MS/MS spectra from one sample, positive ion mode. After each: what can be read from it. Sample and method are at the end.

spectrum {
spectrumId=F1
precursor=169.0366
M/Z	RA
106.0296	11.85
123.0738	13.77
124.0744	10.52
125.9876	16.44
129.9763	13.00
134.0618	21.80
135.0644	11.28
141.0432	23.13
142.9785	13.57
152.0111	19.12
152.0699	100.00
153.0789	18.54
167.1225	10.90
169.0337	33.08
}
Best ion formula, uncertain: C5H5N4O3+. Some main peaks are unassigned, so the spectrum may be mixed. Retention 25 s.

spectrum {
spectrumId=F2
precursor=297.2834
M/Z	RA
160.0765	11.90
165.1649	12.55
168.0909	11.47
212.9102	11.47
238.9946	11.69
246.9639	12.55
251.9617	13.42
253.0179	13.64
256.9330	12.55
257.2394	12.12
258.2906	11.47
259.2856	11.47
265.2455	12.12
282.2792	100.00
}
Fragments with one fitting formula: 165.1649 C12H21+. Retention 498 s.

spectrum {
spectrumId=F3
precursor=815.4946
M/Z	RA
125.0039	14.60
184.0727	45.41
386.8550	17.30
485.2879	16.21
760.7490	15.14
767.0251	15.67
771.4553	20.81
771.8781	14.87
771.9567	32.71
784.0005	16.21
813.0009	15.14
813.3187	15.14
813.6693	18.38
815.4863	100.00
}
Not annotated. Retention 578 s.

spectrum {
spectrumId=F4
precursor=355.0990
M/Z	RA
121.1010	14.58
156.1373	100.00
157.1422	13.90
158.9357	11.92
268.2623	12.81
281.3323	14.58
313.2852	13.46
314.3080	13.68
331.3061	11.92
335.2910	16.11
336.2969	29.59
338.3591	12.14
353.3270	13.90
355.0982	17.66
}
No annotation. Retention 677 s.

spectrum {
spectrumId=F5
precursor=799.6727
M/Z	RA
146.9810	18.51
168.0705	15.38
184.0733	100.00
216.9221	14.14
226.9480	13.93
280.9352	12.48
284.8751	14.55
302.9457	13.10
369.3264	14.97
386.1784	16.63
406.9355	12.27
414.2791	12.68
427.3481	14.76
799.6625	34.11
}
Best ion formula, uncertain: C46H92N2O6P+. Retention 709 s.

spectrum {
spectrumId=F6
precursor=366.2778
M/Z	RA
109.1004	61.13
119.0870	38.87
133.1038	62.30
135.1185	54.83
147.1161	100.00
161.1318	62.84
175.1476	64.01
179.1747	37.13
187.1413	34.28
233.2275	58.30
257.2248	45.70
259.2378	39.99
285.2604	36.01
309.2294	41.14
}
Unassigned. Retention 720 s.

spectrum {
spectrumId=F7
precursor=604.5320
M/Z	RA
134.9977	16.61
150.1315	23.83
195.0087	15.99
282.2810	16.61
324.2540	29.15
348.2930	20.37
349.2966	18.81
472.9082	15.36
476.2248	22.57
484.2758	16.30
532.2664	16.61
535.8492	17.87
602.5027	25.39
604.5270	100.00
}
Tentatively the lipid Cer 38:4;O3 (C38H69NO4, [M+H]+). Retention 751 s.

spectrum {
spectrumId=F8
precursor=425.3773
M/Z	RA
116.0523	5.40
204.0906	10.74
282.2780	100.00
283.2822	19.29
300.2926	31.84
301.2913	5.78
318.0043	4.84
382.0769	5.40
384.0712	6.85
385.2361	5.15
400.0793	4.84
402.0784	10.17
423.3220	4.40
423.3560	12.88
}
Likely formula C25H48N2O3 ([M+H]+, ion C25H49N2O3+). This scan alone may not settle the call. Retention 761 s.
Assigned peaks: 282.2780 = C18H36NO+ (loss of C7H13NO2); 300.2926 = C18H38NO2+ (loss of C7H11NO); 301.2913 = C22H37+ (loss of C3H12N2O3)

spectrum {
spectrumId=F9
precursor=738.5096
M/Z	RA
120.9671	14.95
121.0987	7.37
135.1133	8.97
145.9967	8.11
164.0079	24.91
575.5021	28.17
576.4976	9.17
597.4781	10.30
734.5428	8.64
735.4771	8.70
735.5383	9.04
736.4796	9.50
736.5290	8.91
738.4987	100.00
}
Tentatively the lipid PE 34:2 (C39H74NO8P, [M+Na]+). This scan alone may not settle the call. Retention 799 s.
Assigned peaks: 120.9671 = C2H2O4P+; 145.9967 = C2H6NNaO3P+; 164.0079 = C2H8NNaO4P+; 738.4987 = C39H74NNaO8P+ (precursor)

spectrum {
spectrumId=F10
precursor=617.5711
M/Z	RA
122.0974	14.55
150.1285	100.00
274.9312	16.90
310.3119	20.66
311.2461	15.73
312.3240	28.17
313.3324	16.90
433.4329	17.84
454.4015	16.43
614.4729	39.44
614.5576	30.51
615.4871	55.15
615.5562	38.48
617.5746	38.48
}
Fragments with one fitting formula: 150.1285 C10H16N+, 122.0974 C8H12N+. Retention 851 s.

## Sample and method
Species: Veillonella oral taxon 158
Instrument: maXis
Material: biofilm extract
Dataset: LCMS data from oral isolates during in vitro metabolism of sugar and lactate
